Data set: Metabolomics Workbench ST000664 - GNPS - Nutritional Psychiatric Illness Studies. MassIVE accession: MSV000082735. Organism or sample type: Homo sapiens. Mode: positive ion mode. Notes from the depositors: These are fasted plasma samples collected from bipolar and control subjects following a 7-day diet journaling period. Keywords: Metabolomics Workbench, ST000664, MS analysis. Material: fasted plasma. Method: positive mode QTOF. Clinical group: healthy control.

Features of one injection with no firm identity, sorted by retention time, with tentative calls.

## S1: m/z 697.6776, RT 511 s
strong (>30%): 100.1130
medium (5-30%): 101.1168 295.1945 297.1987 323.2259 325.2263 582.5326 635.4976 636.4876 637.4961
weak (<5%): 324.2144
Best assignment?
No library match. Formula candidates: C43H89N2O4+ (score 0.20, explains 45%). By mass alone: 100.1130 C6H14N+.

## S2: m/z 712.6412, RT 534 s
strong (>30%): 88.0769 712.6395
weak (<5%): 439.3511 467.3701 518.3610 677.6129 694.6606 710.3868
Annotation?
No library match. Formula candidates: C43H86NO6+ (score 0.52, explains 45%). By mass alone: 88.0769 C4H10NO+.

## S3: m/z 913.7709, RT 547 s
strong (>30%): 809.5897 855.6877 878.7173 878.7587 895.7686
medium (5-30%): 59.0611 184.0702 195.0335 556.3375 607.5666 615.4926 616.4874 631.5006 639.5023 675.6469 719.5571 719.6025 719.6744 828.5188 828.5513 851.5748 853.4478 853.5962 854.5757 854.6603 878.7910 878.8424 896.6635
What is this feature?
Tentative composition C57H102NO7+. The selected precursor is its M+1 isotope peak.

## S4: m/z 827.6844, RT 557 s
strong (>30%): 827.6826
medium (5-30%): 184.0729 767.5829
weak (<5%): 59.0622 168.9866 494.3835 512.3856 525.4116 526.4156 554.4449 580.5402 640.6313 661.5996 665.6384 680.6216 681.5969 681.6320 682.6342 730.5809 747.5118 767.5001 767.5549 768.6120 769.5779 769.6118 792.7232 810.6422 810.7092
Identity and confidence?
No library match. No confident formula. Mass differences fit C3H9N to 768.6120, C6H10O4 to 681.6320, C6H10O5 to 665.6384.

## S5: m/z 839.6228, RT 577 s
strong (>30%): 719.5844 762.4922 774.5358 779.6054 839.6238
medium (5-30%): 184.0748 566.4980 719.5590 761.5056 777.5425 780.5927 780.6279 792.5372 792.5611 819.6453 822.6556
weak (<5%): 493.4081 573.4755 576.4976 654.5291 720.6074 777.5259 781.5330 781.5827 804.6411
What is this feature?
Tentative composition C47H88N2O8P+.

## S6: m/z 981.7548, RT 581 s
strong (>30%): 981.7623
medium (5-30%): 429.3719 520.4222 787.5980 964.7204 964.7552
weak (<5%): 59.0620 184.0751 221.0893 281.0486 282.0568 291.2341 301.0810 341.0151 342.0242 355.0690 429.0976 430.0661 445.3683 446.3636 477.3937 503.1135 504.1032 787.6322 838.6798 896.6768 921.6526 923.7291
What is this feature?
Tentative composition C56H106N2O9P+. This scan alone may not settle the call.

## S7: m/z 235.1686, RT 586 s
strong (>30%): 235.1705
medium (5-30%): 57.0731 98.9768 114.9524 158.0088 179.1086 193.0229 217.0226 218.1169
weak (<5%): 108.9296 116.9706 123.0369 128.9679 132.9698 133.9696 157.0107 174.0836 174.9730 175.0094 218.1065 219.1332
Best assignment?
C15H23O2+; most likely C15H22O2 as [M+H]+. No structure assigned.

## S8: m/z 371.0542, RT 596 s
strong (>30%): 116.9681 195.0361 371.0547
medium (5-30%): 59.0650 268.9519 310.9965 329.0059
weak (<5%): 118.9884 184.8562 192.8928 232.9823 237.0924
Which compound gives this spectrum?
Likely metal adduct ion. This scan alone may not settle the call. Confidence 0.71.

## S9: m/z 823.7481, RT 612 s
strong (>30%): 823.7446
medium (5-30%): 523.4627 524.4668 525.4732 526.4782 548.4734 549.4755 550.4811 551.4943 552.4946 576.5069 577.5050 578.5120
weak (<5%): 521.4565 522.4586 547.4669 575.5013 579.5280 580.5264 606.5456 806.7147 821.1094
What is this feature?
Tentative composition C50H99N2O6+. Confidence 0.58.
Assigned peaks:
823.7446 = precursor
606.5456 = C38H72NO4+
578.5120 = C36H68NO4+
577.5050 = C36H67NO4+•
575.5013 = C32H67N2O6+
550.4811 = C34H64NO4+
549.4755 = C34H63NO4+•
547.4669 = C30H63N2O6+
524.4668 = C32H62NO4+

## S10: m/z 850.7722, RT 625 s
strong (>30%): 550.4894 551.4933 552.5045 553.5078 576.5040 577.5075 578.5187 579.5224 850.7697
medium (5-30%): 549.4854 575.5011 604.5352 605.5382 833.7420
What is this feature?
Tentative composition C53H102NO6+. The selected precursor is its M+2 isotope peak. Confidence 0.80.

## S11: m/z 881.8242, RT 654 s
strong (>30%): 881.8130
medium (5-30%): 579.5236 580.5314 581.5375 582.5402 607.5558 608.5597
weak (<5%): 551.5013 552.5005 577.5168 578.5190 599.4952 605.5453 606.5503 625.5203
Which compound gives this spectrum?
Tentative composition C54H109N2O6+. Another ion of the same compound would help confirm this. Confidence 0.77.
Assigned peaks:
608.5597 = C38H74NO4+
605.5453 = C34H73N2O6+
580.5314 = C36H70NO4+
577.5168 = C32H69N2O6+
552.5005 = C34H66NO4+
551.5013 = C35H67O4+

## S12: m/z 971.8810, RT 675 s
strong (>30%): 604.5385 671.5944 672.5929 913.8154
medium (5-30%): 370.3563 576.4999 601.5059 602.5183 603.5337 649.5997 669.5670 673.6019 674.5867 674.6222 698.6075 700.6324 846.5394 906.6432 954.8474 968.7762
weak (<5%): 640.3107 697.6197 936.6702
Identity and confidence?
Tentative composition C62H116NO6+. The selected precursor is its M+1 isotope peak. Confidence 0.68.

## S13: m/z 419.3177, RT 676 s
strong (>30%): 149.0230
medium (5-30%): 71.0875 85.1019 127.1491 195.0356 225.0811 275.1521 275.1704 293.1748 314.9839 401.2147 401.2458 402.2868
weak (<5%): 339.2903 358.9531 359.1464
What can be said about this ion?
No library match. No confident formula. By mass alone: 127.1491 C9H19+, 85.1019 C6H13+.

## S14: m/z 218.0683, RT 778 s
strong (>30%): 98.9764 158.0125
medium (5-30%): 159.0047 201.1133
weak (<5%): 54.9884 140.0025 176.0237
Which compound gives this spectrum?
Probably not a sample metabolite as such: calcium adduct ion, CaC7H16NO4+. Confidence 0.62.

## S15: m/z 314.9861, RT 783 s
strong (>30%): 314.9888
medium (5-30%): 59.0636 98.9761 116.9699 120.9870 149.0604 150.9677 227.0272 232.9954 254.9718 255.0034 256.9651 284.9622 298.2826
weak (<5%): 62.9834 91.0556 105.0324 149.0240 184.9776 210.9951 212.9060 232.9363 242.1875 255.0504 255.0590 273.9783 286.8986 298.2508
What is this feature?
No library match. No confident formula. By mass alone: 91.0556 C7H7+.

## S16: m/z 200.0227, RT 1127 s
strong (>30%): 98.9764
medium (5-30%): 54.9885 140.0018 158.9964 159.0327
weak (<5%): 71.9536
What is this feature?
Probably not a sample metabolite as such: calcium adduct ion, CaC6H10NO4+. Confidence 0.80.
